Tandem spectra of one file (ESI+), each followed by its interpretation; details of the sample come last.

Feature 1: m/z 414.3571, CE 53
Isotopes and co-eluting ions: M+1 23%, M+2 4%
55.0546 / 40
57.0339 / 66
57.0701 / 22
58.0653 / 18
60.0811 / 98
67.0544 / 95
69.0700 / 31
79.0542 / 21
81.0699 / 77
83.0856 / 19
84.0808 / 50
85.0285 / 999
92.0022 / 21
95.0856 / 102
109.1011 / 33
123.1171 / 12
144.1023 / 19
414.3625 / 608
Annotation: Candidate ion formulas, none certain: C24H48NO4+ (97% of fragment height). Under C24H48NO4+: fragment formulas: 95.0856 C7H11+, 85.0285 C4H5O2+, 84.0808 C5H10N+, 81.0699 C6H9+, 67.0544 C5H7+, 60.0811 C3H10N+, 57.0339 C3H5O+, 55.0546 C4H7+. tR 5.2 min.

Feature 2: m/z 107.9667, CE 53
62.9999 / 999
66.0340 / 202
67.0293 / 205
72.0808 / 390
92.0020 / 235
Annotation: No confident match or formula. tR 27.0 min.

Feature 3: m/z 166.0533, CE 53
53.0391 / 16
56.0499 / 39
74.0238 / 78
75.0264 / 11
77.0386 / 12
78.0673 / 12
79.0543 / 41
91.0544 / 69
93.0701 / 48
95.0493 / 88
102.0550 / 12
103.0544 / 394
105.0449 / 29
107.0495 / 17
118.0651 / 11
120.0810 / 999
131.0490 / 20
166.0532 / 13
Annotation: Ion formula probably C5H12NO3S+. Some main peaks are unassigned, so the spectrum may be mixed. The spectrum may be mixed. tR 12.0 min.

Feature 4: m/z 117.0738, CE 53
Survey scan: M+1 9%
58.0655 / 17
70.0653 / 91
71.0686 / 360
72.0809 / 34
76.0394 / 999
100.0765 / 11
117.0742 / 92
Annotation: Tentatively Proline, O=C(O)C1CCCN1 (C5H9NO2, [M+H]+). The selected precursor is its M+1 isotope peak. tR 21.5 min.

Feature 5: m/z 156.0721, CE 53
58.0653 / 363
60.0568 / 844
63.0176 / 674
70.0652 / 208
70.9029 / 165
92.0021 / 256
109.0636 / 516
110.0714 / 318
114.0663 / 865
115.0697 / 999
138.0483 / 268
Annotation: Unassigned. tR 22.6 min.

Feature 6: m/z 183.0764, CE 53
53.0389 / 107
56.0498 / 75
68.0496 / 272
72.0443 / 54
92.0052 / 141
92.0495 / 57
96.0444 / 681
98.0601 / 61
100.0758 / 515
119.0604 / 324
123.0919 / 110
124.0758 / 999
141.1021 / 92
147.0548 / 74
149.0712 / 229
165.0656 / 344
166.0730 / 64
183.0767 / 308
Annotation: Ion formula probably C8H11N2O3+. The spectrum may be mixed. tR 2.2 min.
Peak assignments: 53.0389: C4H5+; 56.0498: C3H6N+; 68.0496: C4H6N+; 72.0443: C3H6NO+; 92.0495: C6H6N+; 96.0444: C5H6NO+; 98.0601: C5H8NO+; 100.0758: C5H10NO+; 119.0604: C7H7N2+; 124.0758: C7H10NO+; 147.0548: C8H7N2O+; 165.0656: C8H9N2O2+; 183.0767: C8H11N2O3+ precursor
Chance of each structure for C8H10N2O3 [M+H]+: 4,5-bis(hydroxymethyl)-6-imino-2-methylpyridin-3-one, CC1=NC(=N)C(CO)=C(CO)C1=O: 10%; 3-[(5-methyl-1,3-oxazol-4-yl)methylamino]prop-2-enoic acid, Cc1ocnc1CNC=CC(=O)O: 4%; none of these: 86%

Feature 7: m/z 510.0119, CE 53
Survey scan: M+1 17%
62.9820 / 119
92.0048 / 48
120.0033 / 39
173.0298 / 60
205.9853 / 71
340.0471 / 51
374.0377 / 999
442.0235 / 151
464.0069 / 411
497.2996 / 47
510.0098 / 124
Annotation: Candidate ion formulas, none certain: C15H16N3O13S2+ (79% of fragment height). Losses from the precursor: CH2O2 to 464.0069. tR 11.7 min.

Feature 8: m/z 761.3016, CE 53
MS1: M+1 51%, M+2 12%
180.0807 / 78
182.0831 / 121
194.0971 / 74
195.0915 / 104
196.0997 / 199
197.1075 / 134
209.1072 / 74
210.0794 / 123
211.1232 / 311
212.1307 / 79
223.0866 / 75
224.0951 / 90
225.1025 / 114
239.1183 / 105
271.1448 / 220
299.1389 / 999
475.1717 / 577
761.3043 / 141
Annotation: C39H45N4O12+; most likely C39H44N4O12 as [M+H]+. No structure assigned. Class: Tetrapyrroles and derivatives. tR 6.3 min.
Peak assignments: 180.0807: C13H10N+; 182.0831: C12H10N2+•; 194.0971: C14H12N+; 195.0915: C13H11N2+; 196.0997: C13H12N2+•; 197.1075: C13H13N2+; 209.1072: C14H13N2+; 210.0794: C13H10N2O+•; 211.1232: C14H15N2+; 223.0866: C14H11N2O+; 225.1025: C14H13N2O+; 239.1183: C15H15N2O+; 271.1448: C16H19N2O2+; 299.1389: C17H19N2O3+; 475.1717: C23H27N2O9+; 761.3043: C39H45N4O12+ precursor
Chance of each structure for C39H44N4O12 [M+H]+: Bilirubin glucuronide, C=CC1=C(C)C(=Cc2[nH]c(Cc3[nH]c(C=C4NC(=O)C(C)=C4C=C)c(C)c3CCC(=O)O)c(CCC(=O)OC3OC(C(=O)O)C(O)C(O)C3O)c2C)NC1=O: 14%; mono(glucosyluronic acid)bilirubin, C=CC1=C(C)C(=Cc2[nH]c(Cc3[nH]c(C=C4NC(=O)C(C)=C4C=C)c(C)c3CCC(=O)OC3OC(C(=O)O)C(O)C(O)C3O)c(CCC(=O)O)c2C)NC1=O: 5%; none of these: 81%

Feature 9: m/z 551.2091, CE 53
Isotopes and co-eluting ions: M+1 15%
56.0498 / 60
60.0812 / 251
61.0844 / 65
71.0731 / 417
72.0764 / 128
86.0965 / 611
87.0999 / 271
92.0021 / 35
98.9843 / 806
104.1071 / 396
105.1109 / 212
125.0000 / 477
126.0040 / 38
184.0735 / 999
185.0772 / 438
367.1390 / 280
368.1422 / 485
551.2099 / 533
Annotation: Low-mass fragments fit 104.1071 C5H14NO+, 86.0965 C5H12N+, 60.0812 C3H10N+, 56.0498 C3H6N+. Possible markers: 104.1071 (choline). tR 14.6 min.

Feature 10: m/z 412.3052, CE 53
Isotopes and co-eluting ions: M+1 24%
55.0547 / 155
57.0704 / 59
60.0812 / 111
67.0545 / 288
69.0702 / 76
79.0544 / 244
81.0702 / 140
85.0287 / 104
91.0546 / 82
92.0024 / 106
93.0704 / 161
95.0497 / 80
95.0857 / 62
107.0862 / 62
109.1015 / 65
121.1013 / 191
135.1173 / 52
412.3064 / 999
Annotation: A weak lead: CAR 16:2;O, C23H41NO5, [M+H]+. tR 5.6 min.
Peak assignments: 55.0547: C4H7+; 57.0704: C4H9+; 60.0812: C3H10N+; 67.0545: C5H7+; 69.0702: C5H9+; 79.0544: C6H7+; 81.0702: C6H9+; 85.0287: C4H5O2+; 91.0546: C7H7+; 93.0704: C7H9+; 95.0497: C6H7O+; 95.0857: C7H11+; 107.0862: C8H11+; 109.1015: C8H13+; 121.1013: C9H13+; 135.1173: C10H15+; 412.3064: C23H42NO5+ precursor

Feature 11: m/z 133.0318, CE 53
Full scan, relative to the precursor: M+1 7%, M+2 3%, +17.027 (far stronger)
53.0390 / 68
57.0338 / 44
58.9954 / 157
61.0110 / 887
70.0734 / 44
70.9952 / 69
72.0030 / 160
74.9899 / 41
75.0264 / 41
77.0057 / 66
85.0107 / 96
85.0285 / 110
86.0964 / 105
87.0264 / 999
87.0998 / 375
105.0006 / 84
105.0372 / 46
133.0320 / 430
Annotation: Losses from the precursor: CH2O2 to 87.0264, CH4S to 85.0285. Low-mass fragments fit 85.0285 C4H5O2+, 53.0390 C4H5+. tR 9.1 min.

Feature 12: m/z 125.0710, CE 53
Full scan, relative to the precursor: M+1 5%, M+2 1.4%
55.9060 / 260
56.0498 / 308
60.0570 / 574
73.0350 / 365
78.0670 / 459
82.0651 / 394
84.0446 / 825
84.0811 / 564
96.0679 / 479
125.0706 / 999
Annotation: Ion formula C6H9N2O+; adduct and structure open. tR 17.5 min.

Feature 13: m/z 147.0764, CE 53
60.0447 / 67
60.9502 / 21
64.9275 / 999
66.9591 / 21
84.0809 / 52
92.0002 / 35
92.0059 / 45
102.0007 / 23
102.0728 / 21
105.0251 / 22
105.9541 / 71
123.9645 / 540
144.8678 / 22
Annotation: C5H11N2O3+; most likely C5H10N2O3 as [M+H]+. No structure assigned. Some main peaks are unassigned, so the spectrum may be mixed. The spectrum may be mixed. tR 27.8 min.

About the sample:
Mass spectrometer: Thermo Q Exactive Orbitrap
Run details: run type: pooled QC; treatment group: Quality Control; sample source: Quality Control; chromatography: HILIC; Merck SeQuant ZIC-HILIC (150 x 2.1 mm, 5 µm); material: Duodenum
Project: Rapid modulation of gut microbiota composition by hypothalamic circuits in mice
